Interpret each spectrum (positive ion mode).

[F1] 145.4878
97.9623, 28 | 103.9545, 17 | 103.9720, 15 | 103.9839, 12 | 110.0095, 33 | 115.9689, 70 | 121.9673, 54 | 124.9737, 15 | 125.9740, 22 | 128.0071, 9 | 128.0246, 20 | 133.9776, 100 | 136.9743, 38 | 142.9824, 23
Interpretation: Likely inorganic or metal-containing ion. A better scan would help confirm this. Estimated probability 0.71. Retention time: 5.2 min.

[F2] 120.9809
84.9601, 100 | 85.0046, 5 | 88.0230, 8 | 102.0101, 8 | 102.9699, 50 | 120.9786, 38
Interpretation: Likely inorganic or metal-containing ion. A better scan would help confirm this. Estimated probability 0.73. Retention time: 5.2 min.

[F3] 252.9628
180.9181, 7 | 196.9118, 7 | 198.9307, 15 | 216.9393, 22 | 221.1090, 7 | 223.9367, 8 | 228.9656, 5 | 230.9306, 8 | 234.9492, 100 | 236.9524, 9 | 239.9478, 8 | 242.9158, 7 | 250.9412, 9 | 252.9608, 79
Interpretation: Likely inorganic or metal-containing ion. Estimated probability 0.80. Retention time: 5.3 min.

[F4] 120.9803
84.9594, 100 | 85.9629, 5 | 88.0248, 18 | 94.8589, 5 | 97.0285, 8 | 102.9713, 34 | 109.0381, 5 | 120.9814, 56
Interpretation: Likely inorganic or metal-containing ion. A better scan would help confirm this. Estimated probability 0.70. Retention time: 5.3 min.

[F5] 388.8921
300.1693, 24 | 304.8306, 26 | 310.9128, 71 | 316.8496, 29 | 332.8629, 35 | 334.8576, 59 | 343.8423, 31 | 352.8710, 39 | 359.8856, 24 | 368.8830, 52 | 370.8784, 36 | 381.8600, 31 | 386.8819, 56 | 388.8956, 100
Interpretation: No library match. No confident formula. Losses from the precursor: H2O to 370.8784, HF to 368.8830, 2 H2O to 352.8710, 3 H2O to 334.8576. Retention time: 5.3 min.

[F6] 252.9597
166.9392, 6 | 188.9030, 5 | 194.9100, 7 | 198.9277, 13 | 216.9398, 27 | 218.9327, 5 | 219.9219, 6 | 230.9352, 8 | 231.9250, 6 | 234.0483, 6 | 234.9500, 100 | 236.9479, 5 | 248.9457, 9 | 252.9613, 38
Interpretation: Likely inorganic or metal-containing ion. Estimated probability 0.80. Retention time: 5.3 min.

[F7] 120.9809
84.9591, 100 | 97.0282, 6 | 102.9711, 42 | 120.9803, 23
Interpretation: Likely inorganic or metal-containing ion. A better scan would help confirm this. Estimated probability 0.77. Retention time: 5.4 min.

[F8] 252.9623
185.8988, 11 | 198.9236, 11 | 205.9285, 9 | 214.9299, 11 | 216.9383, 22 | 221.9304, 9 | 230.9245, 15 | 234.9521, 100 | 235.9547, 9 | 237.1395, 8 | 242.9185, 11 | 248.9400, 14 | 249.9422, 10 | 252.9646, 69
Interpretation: Likely inorganic or metal-containing ion. A better scan would help confirm this. Estimated probability 0.77. Retention time: 5.4 min.

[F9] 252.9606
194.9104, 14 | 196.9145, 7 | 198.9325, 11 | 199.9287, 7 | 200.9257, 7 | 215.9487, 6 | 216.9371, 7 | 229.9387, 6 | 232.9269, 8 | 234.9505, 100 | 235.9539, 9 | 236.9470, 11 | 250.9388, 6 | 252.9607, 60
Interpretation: Likely inorganic or metal-containing ion. A better scan would help confirm this. Estimated probability 0.71. Retention time: 5.4 min.

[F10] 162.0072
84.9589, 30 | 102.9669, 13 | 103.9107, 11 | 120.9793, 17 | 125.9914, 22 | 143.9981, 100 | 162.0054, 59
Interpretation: Likely inorganic or metal-containing ion. Estimated probability 0.80. Retention time: 5.5 min.

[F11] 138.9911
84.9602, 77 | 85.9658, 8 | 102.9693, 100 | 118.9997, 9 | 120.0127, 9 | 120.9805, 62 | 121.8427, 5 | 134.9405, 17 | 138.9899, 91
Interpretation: Reads as calcium adduct ion (CaCH7O5+). Estimated probability 0.79. Retention time: 5.5 min.

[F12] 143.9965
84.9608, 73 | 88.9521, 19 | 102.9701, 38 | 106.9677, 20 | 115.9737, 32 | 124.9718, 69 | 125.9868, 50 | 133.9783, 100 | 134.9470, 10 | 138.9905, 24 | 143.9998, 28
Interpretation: Likely inorganic or metal-containing ion. Estimated probability 0.80. Retention time: 5.5 min.

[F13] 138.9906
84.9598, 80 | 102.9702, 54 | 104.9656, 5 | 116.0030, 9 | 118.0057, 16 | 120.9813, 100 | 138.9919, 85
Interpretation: Reads as calcium adduct ion (CaCH7O5+). Estimated probability 0.79. Retention time: 5.5 min.

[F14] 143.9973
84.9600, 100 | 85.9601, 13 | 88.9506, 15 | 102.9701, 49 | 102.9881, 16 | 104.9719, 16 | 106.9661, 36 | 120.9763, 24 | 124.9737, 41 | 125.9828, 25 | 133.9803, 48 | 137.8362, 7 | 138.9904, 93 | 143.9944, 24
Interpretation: Likely inorganic or metal-containing ion. Estimated probability 0.80. Retention time: 5.5 min.

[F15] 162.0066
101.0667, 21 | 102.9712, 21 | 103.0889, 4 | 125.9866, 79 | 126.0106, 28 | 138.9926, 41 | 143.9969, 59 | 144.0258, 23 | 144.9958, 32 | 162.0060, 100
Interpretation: Likely inorganic or metal-containing ion. A better scan would help confirm this. Estimated probability 0.61. Retention time: 5.5 min.

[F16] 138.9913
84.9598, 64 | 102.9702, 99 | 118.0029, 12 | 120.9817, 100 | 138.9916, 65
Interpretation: Reads as calcium adduct ion (CaCH7O5+). Estimated probability 0.79. Retention time: 5.5 min.

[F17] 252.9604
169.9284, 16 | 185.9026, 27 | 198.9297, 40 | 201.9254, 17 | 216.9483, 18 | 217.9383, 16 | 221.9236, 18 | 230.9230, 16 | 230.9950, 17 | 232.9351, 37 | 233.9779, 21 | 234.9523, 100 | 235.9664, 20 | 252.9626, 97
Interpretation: Likely inorganic or metal-containing ion. A better scan would help confirm this. Estimated probability 0.74. Retention time: 5.5 min.

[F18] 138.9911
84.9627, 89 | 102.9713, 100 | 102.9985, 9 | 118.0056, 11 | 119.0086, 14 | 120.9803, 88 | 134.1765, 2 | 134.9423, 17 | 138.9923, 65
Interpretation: Reads as calcium adduct ion (CaCH7O5+). Estimated probability 0.79. Retention time: 5.6 min.

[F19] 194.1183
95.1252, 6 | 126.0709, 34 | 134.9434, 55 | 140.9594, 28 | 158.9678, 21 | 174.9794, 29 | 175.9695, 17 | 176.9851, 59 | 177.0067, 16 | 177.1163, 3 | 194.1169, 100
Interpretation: Best ion formula, uncertain: C11H16NO2+. A better scan would help confirm this. Some main peaks are unassigned, so the spectrum may be mixed. Retention time: 5.6 min.

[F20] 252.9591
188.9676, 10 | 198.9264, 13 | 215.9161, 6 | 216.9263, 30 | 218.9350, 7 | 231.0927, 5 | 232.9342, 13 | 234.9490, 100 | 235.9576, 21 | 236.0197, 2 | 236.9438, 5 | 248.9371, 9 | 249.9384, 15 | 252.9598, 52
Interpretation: Likely inorganic or metal-containing ion. A better scan would help confirm this. Estimated probability 0.77. Retention time: 5.6 min.

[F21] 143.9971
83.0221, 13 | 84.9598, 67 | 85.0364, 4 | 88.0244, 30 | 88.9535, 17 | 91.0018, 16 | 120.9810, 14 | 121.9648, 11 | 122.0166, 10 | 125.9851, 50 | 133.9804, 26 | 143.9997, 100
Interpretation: Likely inorganic or metal-containing ion. Estimated probability 0.80. Retention time: 5.7 min.

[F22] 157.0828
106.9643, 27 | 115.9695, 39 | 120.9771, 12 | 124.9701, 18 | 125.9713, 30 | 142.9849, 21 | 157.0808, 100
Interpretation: Likely inorganic or metal-containing ion. A better scan would help confirm this. Estimated probability 0.59. Retention time: 5.7 min.

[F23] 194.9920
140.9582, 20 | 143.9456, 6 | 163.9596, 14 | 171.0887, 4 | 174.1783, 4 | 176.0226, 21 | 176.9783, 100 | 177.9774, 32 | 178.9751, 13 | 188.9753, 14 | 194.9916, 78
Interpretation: Likely inorganic or metal-containing ion. Estimated probability 0.80. Retention time: 5.7 min.

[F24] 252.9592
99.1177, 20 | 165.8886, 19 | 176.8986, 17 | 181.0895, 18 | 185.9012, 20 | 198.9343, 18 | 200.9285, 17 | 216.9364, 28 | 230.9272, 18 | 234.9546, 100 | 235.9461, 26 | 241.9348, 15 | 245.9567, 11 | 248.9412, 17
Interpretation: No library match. No confident formula. Losses from the precursor: 2 H2O to 216.9364. Retention time: 5.7 min.

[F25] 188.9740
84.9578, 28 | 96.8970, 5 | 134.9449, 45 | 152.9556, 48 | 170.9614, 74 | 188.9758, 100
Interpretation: Likely inorganic or metal-containing ion. Estimated probability 0.80. Retention time: 5.7 min.

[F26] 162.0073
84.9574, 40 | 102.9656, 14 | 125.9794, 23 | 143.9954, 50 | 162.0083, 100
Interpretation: Likely inorganic or metal-containing ion. Estimated probability 0.80. Retention time: 5.8 min.

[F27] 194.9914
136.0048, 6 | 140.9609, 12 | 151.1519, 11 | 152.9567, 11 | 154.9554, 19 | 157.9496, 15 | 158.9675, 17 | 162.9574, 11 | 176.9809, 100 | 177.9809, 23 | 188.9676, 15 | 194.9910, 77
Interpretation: Best ion formula, uncertain: C6H4NaO6+. A better scan would help confirm this. Estimated probability 0.72. Retention time: 5.8 min.
Chance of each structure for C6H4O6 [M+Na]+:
- Tetrahydroxyquinone, O=C1C(O)=C(O)C(=O)C(O)=C1O, p=6%
- 3-hydroxyfuran-2,4-dicarboxylic acid, O=C(O)c1coc(C(=O)O)c1O (in silico), p=5%
- other, p=89%

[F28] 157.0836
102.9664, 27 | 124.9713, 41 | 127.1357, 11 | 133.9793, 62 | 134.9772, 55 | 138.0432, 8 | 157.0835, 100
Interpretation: Likely inorganic or metal-containing ion. A better scan would help confirm this. Estimated probability 0.54. Retention time: 5.8 min.

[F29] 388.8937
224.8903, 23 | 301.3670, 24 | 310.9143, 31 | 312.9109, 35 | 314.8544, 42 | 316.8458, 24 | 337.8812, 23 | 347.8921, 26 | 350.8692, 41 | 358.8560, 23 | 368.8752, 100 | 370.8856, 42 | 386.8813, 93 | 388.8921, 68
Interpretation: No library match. No confident formula. Losses from the precursor: H2O to 370.8856. Retention time: 5.8 min.

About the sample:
Mass spectrometer: maXis
Run details: method: C18 reverse phase, ESI positive, maXis; run type: pooled QC
Title: Shiseido skin samples
Tags: skin, beauty products
MassIVE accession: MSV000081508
